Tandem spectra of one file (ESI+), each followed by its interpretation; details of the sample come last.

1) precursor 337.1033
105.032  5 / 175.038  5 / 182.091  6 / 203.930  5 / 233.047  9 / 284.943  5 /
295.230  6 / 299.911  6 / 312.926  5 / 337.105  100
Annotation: Best ion formula, uncertain: C18H18NaO5+. Another ion of the same compound would help confirm this. RT = 3.8 min

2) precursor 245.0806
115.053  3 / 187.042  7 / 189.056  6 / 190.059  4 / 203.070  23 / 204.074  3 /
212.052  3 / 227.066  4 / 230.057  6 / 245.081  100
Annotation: Ion formula C14H13O4+; adduct and structure open. A better scan would help confirm this. (p = 0.91). RT = 3.9 min.
Peak assignments: 245.081 = C14H13O4+ precursor; 203.070 = C12H11O3+; 115.053 = C9H7+
Chance of each structure for C14H12O4 [M+H]+: Suberenone, COc1cc2oc(=O)ccc2cc1C=CC(C)=O (0.22); 7-methoxy-8-[(E)-3-oxobut-1-enyl]chromen-2-one, COc1ccc2ccc(=O)oc2c1C=CC(C)=O (0.06); 6-acetyl-5-hydroxy-2,7-dimethylnaphthalene-1,4-dione, CC(=O)c1c(C)cc2c(c1O)C(=O)C=C(C)C2=O (0.04); not listed (0.68)

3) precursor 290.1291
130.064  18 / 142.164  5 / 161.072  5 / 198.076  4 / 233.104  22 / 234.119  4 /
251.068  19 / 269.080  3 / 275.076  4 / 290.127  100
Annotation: Ion formula C18H16N3O+; adduct and structure open. A better scan would help confirm this. RT = 3.8 min

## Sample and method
Organism or sample type: Citrus sinensis
Acquired on: maXis 4G
Preparation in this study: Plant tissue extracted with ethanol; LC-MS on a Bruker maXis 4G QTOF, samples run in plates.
Sample: genotype: rootstock: Sour Orange; health: Sick; strain: Parson Brown; hlb disease rating: 3; material: Budwood
Title: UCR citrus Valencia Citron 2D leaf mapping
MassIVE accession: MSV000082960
